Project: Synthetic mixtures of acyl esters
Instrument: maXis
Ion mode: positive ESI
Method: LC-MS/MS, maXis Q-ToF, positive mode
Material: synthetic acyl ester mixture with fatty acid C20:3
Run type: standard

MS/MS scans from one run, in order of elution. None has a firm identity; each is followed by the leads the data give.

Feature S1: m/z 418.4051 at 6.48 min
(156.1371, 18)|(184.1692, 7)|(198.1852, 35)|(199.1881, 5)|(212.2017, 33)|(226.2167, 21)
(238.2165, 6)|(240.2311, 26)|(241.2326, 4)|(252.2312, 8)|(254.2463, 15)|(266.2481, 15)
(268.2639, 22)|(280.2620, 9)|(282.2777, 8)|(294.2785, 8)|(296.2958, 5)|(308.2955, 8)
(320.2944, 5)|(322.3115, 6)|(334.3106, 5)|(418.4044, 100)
Tentative composition C28H52NO+. Confidence 0.53.
Assigned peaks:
  156.1371: C9H18NO+
  184.1692: C11H22NO+
  198.1852: C12H24NO+
  226.2167: C14H28NO+
  238.2165: C15H28NO+
  240.2311: C15H30NO+
  252.2312: C16H30NO+
  254.2463: C16H32NO+
  266.2481: C17H32NO+
  268.2639: C17H34NO+
  280.2620: C18H34NO+
  282.2777: C18H36NO+
  294.2785: C19H36NO+
  308.2955: C20H38NO+
  320.2944: C21H38NO+ (loss of C7H14)
  334.3106: C22H40NO+ (loss of C6H12)
  418.4044: C28H52NO+ precursor

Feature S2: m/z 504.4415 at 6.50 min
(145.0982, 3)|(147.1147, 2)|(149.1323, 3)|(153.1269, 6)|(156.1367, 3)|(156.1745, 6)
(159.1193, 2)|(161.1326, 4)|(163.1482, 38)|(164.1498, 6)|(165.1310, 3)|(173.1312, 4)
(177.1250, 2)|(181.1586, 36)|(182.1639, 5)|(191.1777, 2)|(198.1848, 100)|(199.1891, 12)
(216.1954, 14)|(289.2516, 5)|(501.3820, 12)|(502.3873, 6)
Tentative composition C32H58NO3+. Confidence 0.88.
Assigned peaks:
  153.1269: C10H17O+
  156.1745: C10H22N+
  181.1586: C12H21O+
  198.1848: C12H24NO+
  216.1954: C12H26NO2+
  289.2516: C20H33O+

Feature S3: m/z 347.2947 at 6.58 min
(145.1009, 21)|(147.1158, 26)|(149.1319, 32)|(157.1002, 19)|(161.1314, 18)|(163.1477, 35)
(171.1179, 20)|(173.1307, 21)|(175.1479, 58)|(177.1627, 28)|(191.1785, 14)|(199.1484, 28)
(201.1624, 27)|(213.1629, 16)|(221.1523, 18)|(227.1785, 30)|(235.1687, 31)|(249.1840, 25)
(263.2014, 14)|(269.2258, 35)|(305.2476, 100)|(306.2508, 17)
Probably FA 20:4 ester of isopropanol, C23H38O2, as [M+H]+. Confidence 0.76.
Assigned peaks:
  157.1002: C12H13+
  175.1479: C13H19+
  177.1627: C13H21+
  191.1785: C14H23+
  201.1624: C15H21+
  221.1523: C14H21O2+
  235.1687: C15H23O2+
  249.1840: C16H25O2+ (loss of C7H14)
  269.2258: C20H29+ (loss of C3H10O2)
  305.2476: C20H33O2+ (loss of C3H6)

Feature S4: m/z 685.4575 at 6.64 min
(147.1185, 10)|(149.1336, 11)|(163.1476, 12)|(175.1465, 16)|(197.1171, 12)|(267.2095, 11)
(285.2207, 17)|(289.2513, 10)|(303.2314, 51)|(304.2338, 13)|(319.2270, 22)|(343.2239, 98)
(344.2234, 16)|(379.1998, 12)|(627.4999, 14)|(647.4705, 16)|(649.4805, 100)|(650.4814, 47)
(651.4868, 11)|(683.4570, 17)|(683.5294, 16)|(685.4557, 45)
Losses from the precursor: HCl to 649.4805.

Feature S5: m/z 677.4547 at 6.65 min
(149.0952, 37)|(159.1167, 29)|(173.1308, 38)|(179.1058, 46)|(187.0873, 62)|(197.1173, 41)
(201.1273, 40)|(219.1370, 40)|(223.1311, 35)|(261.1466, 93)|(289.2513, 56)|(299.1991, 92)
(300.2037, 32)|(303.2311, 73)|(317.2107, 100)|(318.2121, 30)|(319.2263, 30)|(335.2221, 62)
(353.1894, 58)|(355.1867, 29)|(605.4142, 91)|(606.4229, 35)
Low-mass fragments fit 159.1167 C12H15+.

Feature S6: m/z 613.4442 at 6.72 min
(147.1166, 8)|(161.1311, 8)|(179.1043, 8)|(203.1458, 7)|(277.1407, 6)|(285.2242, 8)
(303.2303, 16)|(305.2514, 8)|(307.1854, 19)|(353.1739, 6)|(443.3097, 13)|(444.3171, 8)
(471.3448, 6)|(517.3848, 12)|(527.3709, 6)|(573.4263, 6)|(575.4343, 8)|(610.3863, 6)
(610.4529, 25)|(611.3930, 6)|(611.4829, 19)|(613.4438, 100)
Unknown.

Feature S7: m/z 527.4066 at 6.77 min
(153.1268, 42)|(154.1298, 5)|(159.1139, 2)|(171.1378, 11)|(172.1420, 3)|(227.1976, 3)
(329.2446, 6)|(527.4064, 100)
Tentatively 3-[(8Z,11Z,14Z)-icosa-8,11,14-trienoyl]oxydodecanoic acid, CCCCCC=CCC=CCC=CCCCCCCC(=O)OC(CCCCCCCCC)CC(=O)O or a related isomer (C32H56O4, [M+Na]+). Likely class: Fatty Acyls. Another ion of the same compound would help confirm this. Confidence 0.51.
Assigned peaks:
  153.1268: C10H17O+
  171.1378: C10H19O2+
  329.2446: C20H34NaO2+
  527.4064: C32H56NaO4+ precursor

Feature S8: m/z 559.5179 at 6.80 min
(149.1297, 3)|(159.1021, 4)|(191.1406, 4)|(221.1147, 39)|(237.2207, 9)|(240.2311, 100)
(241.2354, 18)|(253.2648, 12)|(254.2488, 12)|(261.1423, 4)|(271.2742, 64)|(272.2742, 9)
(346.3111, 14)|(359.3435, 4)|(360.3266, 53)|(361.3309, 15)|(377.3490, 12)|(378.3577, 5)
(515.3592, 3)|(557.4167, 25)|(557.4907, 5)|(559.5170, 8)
Formula candidates: C36H67N2O2+ (score 0.17, explains 41%).

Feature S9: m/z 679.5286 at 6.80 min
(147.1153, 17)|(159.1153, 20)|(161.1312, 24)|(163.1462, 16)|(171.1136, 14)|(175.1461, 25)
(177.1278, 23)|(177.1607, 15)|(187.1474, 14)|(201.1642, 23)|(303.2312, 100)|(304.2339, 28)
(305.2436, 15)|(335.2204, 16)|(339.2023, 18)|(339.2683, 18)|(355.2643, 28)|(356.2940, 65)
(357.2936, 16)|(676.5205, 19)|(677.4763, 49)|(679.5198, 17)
Tentative composition C44H71O5+.

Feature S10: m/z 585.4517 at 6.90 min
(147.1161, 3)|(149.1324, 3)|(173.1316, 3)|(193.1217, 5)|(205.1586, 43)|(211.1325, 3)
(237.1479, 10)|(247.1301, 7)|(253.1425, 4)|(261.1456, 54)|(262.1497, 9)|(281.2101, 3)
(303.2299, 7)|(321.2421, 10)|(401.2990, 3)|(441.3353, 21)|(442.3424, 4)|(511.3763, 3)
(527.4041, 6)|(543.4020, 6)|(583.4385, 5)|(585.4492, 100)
Tentative composition C37H61O5+. Confidence 0.55.
Assigned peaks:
  173.1316: C13H17+
  193.1217: C12H17O2+
  205.1586: C14H21O+
  211.1325: C12H19O3+
  237.1479: C14H21O3+
  253.1425: C14H21O4+
  281.2101: C17H29O3+
  321.2421: C20H33O3+
  441.3353: C29H45O3+
  511.3763: C33H51O4+ (loss of C4H10O)
  543.4020: C34H55O5+ (loss of C3H6)
  585.4492: C37H61O5+ precursor

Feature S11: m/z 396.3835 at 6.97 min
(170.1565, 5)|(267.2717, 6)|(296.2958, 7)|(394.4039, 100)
Tentative composition C25H50NO2+. Much of the strong signal is not assigned to this ion.

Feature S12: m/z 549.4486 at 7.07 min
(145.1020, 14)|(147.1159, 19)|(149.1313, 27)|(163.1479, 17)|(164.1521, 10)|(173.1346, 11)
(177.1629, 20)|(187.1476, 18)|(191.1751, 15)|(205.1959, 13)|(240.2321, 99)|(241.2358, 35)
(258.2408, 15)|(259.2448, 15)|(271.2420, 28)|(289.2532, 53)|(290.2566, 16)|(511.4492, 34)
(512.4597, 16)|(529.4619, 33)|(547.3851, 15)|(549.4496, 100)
Tentative composition C32H62NaO5+. Another ion of the same compound would help confirm this.

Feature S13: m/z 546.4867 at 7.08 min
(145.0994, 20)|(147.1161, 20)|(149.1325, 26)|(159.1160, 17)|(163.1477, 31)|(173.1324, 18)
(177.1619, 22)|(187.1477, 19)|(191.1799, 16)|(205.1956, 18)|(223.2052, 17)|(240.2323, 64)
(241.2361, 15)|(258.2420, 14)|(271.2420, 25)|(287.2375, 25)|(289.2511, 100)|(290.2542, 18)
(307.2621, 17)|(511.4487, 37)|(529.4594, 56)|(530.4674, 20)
Losses from the precursor: NH3 to 529.4594, H2O + NH3 to 511.4487. Formula candidates: C35H64NO3+ (score 0.70, explains 83%). Under C35H64NO3+: fragments: 529.4594 C35H61O3+, 511.4487 C35H59O2+, 307.2621 C20H35O2+, 289.2511 C20H33O+, 287.2375 C20H31O+, 271.2420 C20H31+, 258.2420 C15H32NO2+, 240.2323 C15H30NO+, 223.2052 C15H27O+, 205.1956 C15H25+, 191.1799 C14H23+, 187.1477 C14H19+, 173.1324 C13H17+, 159.1160 C12H15+.

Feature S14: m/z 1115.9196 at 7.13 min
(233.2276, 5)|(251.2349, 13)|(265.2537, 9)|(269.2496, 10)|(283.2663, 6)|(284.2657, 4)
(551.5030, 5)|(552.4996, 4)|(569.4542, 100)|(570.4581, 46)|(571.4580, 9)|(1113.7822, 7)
The ion is C70H124NaO8+. Another ion of the same compound would help confirm this. Much of the strong signal is not assigned to this ion.

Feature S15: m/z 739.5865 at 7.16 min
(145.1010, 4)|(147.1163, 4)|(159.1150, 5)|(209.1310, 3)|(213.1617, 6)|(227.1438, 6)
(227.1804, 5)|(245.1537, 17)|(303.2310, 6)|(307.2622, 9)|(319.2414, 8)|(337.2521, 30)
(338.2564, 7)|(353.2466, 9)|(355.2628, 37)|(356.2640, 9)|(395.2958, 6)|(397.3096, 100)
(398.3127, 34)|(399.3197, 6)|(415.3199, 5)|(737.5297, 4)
Ion C47H79O6+, likely [M+H]+ of C47H78O6; structure open. Confidence 0.72.
Assigned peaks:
  245.1537: C16H21O2+
  303.2310: C20H31O2+
  307.2622: C20H35O2+
  319.2414: C24H31+
  337.2521: C24H33O+
  353.2466: C24H33O2+
  355.2628: C24H35O2+
  397.3096: C27H41O2+
  415.3199: C27H43O3+

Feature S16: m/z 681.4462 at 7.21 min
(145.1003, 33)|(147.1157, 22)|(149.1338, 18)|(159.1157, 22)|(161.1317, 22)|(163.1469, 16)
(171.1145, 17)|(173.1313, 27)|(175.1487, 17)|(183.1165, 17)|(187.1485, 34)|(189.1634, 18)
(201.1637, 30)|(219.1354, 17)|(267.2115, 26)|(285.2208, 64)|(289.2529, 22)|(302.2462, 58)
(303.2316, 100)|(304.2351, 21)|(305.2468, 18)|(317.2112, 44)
Unknown.

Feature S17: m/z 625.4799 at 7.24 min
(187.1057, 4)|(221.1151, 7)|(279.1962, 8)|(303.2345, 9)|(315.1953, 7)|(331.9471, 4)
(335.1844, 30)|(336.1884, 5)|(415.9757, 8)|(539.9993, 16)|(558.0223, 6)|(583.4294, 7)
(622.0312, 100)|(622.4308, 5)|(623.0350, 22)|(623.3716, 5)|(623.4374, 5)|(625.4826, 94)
Tentative composition C38H66NaO5+. Another ion of the same compound would help confirm this. Much of the strong signal is not assigned to this ion.

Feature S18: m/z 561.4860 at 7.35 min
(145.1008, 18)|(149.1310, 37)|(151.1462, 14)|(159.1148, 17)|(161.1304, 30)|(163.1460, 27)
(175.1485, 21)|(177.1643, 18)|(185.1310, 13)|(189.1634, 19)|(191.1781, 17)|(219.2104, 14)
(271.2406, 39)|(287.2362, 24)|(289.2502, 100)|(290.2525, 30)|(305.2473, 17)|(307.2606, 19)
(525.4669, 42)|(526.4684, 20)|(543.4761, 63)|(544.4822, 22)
Tentative composition C36H65O4+.

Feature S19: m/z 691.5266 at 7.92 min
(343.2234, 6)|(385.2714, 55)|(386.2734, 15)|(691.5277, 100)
Tentative composition C43H72NaO5+.
Assigned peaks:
  343.2234: C20H32NaO3+
  691.5277: C43H72NaO5+ precursor

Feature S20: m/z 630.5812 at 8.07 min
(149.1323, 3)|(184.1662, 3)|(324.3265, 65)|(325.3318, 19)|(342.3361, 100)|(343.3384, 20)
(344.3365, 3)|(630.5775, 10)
Formula candidates: C41H76NO3+ (score 0.69, explains 61%). Under C41H76NO3+: main product ions: 342.3361 C21H44NO2+, 324.3265 C21H42NO+.

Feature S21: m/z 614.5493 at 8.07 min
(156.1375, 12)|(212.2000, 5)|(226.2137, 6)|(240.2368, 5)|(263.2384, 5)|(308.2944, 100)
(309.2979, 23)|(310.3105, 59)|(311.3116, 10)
Tentative composition C40H72NO3+. This scan alone may not settle the call. Confidence 0.64.
Assigned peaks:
  156.1375: C9H18NO+
  212.2000: C13H26NO+
  308.2944: C20H38NO+
  310.3105: C20H40NO+

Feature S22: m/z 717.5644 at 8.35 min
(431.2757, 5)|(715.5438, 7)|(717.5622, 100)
Tentative composition C42H78NaO7+. Another ion of the same compound would help confirm this.
